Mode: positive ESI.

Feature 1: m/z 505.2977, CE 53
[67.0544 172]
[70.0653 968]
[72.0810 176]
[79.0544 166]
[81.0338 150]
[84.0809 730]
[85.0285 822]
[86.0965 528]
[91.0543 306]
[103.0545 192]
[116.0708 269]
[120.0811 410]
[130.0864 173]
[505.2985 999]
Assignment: By mass alone: 130.0864 C6H12NO2+, 120.0811 C8H10N+, 116.0708 C5H10NO2+, 103.0545 C8H7+, 91.0543 C7H7+, 86.0965 C5H12N+, 85.0285 C4H5O2+, 84.0809 C5H10N+, 81.0338 C5H5O+, 79.0544 C6H7+, 72.0810 C4H10N+, 70.0653 C4H8N+, 67.0544 C5H7+. Possible markers: 120.0811 (phenylalanine immonium), 91.0543 (benzyl or tropylium), 86.0965 (leucine or isoleucine immonium). Candidate ion formulas, none certain: C20H45N2O12+, score 0.11. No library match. Retention time: 507 s.

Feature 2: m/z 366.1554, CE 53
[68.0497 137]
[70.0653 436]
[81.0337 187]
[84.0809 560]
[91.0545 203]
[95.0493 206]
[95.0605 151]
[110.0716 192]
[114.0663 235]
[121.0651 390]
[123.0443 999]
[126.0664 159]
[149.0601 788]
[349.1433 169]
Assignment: Tentative composition C18H24NO7+. The spectrum may be mixed. Retention time: 510 s.
Peak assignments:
  149.0601 C9H9O2+
  123.0443 C7H7O2+
  121.0651 C8H9O+
  95.0493 C6H7O+
  91.0545 C7H7+
  84.0809 C5H10N+
  81.0337 C5H5O+
  70.0653 C4H8N+
  68.0497 C4H6N+

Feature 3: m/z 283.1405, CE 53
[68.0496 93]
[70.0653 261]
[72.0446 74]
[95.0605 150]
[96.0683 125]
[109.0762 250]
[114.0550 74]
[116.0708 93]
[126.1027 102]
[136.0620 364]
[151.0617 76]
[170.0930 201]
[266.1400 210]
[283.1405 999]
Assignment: Tentative composition C12H19N4O4+. Retention time: 509 s.
Peak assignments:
  283.1405 precursor
  170.0930 C7H12N3O2+
  151.0617 C6H7N4O+
  126.1027 C6H12N3+
  116.0708 C5H10NO2+
  114.0550 C5H8NO2+
  109.0762 C6H9N2+
  95.0605 C5H7N2+
  72.0446 C3H6NO+
  70.0653 C4H8N+
  68.0496 C4H6N+

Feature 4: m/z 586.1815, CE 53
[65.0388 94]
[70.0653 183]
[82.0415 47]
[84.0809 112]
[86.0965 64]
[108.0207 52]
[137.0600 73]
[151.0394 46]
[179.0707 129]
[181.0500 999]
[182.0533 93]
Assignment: By mass alone: 137.0600 C8H9O2+, 86.0965 C5H12N+, 84.0809 C5H10N+, 70.0653 C4H8N+, 65.0388 C5H5+. Possible markers: 70.0653 (proline immonium). No confident formula. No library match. Retention time: 514 s.

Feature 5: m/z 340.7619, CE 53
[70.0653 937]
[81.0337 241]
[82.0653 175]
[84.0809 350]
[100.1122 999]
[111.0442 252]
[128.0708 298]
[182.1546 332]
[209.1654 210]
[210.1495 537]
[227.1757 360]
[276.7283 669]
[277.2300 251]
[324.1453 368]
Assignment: By mass alone: 128.0708 C6H10NO2+, 111.0442 C6H7O2+, 100.1122 C6H14N+, 84.0809 C5H10N+, 82.0653 C5H8N+, 81.0337 C5H5O+, 70.0653 C4H8N+. Possible markers: 84.0809 (lysine or pipecolate immonium), 70.0653 (proline immonium). No confident formula. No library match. The spectrum may be mixed. Retention time: 506 s.

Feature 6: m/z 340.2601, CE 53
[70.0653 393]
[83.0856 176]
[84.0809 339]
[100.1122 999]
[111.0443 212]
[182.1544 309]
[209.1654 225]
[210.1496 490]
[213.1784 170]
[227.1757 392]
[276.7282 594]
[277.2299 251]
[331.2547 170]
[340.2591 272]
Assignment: By mass alone: 111.0443 C6H7O2+, 100.1122 C6H14N+, 84.0809 C5H10N+, 83.0856 C6H11+, 70.0653 C4H8N+. Possible markers: 84.0809 (lysine or pipecolate immonium), 70.0653 (proline immonium). No confident formula. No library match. The spectrum may be mixed. Retention time: 510 s.

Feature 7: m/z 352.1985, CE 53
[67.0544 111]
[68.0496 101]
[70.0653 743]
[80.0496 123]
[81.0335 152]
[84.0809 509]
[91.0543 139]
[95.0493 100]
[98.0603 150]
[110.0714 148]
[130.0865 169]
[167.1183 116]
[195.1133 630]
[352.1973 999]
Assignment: Candidate ion formulas, none certain: C16H26N5O4+, score 0.82. If right, neutral C16H25N5O4, [M+H]+. Under C16H26N5O4+: assigned ions: 195.1133 C10H15N2O2+, 167.1183 C9H15N2O+, 130.0865 C6H12NO2+, 110.0714 C5H8N3+, 98.0603 C5H8NO+, 95.0493 C6H7O+, 91.0543 C7H7+, 84.0809 C5H10N+, 81.0335 C5H5O+, 80.0496 C5H6N+, 70.0653 C4H8N+, 68.0496 C4H6N+, 67.0544 C5H7+. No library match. The spectrum may be mixed. Retention time: 506 s.

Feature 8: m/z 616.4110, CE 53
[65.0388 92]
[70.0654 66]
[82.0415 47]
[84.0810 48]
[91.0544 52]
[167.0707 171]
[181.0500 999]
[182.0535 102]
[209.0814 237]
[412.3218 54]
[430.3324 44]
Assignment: By mass alone: 167.0707 C9H11O3+, 91.0544 C7H7+, 70.0654 C4H8N+, 65.0388 C5H5+. Candidate ion formulas, none certain: C38H54N3O4+, score 0.26. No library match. The spectrum may be mixed. Retention time: 511 s.

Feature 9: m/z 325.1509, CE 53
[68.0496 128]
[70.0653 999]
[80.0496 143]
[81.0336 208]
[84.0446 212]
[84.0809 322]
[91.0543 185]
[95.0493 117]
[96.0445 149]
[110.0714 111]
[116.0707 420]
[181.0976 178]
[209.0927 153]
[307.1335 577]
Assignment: By mass alone: 116.0707 C5H10NO2+, 110.0714 C5H8N3+, 96.0445 C5H6NO+, 95.0493 C6H7O+, 91.0543 C7H7+, 84.0809 C5H10N+, 84.0446 C4H6NO+, 81.0336 C5H5O+, 80.0496 C5H6N+, 70.0653 C4H8N+, 68.0496 C4H6N+. Possible markers: 91.0543 (benzyl or tropylium), 84.0809 (lysine or pipecolate immonium), 84.0446 (glutamate or glutamine fragment). No confident formula. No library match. The spectrum may be mixed. Retention time: 514 s.

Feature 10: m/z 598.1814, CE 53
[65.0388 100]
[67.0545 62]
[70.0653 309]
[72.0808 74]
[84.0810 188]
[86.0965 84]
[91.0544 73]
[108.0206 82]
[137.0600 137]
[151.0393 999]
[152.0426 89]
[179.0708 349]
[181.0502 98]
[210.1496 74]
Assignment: By mass alone: 137.0600 C8H9O2+, 91.0544 C7H7+, 86.0965 C5H12N+, 84.0810 C5H10N+, 72.0808 C4H10N+, 70.0653 C4H8N+, 67.0545 C5H7+, 65.0388 C5H5+. Possible markers: 84.0810 (lysine or pipecolate immonium), 70.0653 (proline immonium). No confident formula. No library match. Retention time: 511 s.

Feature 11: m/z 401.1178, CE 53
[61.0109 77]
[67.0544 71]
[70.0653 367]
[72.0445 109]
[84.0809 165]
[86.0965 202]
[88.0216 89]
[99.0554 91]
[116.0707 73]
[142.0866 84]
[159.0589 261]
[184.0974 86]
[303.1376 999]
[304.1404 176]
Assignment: By mass alone: 142.0866 C7H12NO2+, 116.0707 C5H10NO2+, 99.0554 C4H7N2O+, 86.0965 C5H12N+, 84.0809 C5H10N+, 72.0445 C3H6NO+, 70.0653 C4H8N+, 67.0544 C5H7+. Possible markers: 86.0965 (leucine or isoleucine immonium), 84.0809 (lysine or pipecolate immonium), 70.0653 (proline immonium). No confident formula. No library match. Retention time: 507 s.

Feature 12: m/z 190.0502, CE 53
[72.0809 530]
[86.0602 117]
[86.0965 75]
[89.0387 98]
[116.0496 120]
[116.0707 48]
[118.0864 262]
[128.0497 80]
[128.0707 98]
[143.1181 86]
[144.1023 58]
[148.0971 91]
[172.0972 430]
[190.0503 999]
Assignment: By mass alone: 128.0707 C6H10NO2+, 128.0497 C9H6N+, 116.0707 C5H10NO2+, 116.0496 C8H6N+, 89.0387 C7H5+. No confident formula. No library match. The spectrum may be mixed. Retention time: 509 s.

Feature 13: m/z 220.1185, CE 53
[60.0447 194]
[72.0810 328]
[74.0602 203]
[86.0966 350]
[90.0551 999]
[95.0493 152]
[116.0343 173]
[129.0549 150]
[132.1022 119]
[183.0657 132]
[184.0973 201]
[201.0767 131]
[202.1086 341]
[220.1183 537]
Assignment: Likely pantothenic acid, CC(C)(CO)C(O)C(=O)NCCC(=O)O (C9H17NO5, [M+H]+). Retention time: 505 s.
Ranked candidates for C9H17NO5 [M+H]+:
  0.78 pantothenic acid, CC(C)(CO)C(O)C(=O)NCCC(=O)O
  0.03 3-[(3,5-dihydroxy-3-methylpentanoyl)amino]propanoic acid, CC(O)(CCO)CC(=O)NCCC(=O)O
  0.19 something else
Peak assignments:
  220.1183 precursor
  202.1086 C9H16NO4+ loss of H2O
  184.0973 C9H14NO3+ loss of 2 H2O
  132.1022 C6H14NO2+ loss of C3H4O3
  129.0549 C6H9O3+ loss of C3H9NO2
  116.0343 C4H6NO3+ from *C(=O)NCCC(=O)O
  95.0493 C6H7O+
  90.0551 C3H8NO2+
  86.0966 C5H12N+
  74.0602 C3H8NO+
  72.0810 C4H10N+
  60.0447 C2H6NO+

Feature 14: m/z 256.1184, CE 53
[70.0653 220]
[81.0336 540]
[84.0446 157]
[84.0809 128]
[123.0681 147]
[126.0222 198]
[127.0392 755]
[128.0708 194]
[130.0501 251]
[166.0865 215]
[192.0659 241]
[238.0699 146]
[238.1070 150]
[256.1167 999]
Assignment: Candidate ion formulas, none certain: C12H18NO5+, score 0.95. Under C12H18NO5+: fragments: 238.1070 C12H16NO4+, 192.0659 C10H10NO3+, 166.0865 C9H12NO2+, 130.0501 C5H8NO3+, 128.0708 C6H10NO2+, 127.0392 C6H7O3+, 84.0809 C5H10N+, 84.0446 C4H6NO+, 81.0336 C5H5O+, 70.0653 C4H8N+. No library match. The spectrum may be mixed. Retention time: 513 s.

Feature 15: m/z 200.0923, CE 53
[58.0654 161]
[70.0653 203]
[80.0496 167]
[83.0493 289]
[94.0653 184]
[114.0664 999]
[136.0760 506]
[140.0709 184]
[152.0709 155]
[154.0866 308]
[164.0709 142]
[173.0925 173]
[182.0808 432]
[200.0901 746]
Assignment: Mass differences fit H2O to 182.0808, CH2O2 to 154.0866, C2H4O2 to 140.0709, CH2O2 + H2O to 136.0760. By mass alone: 154.0866 C8H12NO2+, 152.0709 C8H10NO2+, 140.0709 C7H10NO2+, 136.0760 C8H10NO+, 94.0653 C6H8N+, 83.0493 C5H7O+, 80.0496 C5H6N+, 70.0653 C4H8N+, 58.0654 C3H8N+. Possible markers: 136.0760 (tyrosine immonium), 70.0653 (proline immonium). No confident formula. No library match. Retention time: 505 s.

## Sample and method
Study organism: Mus musculus
Acquired on: Thermo Q Exactive Orbitrap
Study design: Germ-free NOD mice were colonized with stool microbiota from human trial participants who did or did not respond to short-chain fatty acid biotherapy. Stool metabolomes of the pups were compared between mice receiving responder and non-responder microbiota.
This injection: material: Feces; chromatography: HILIC; Merck SeQuant ZIC-pHILIC (150 x 2.1mm,5um)
Study: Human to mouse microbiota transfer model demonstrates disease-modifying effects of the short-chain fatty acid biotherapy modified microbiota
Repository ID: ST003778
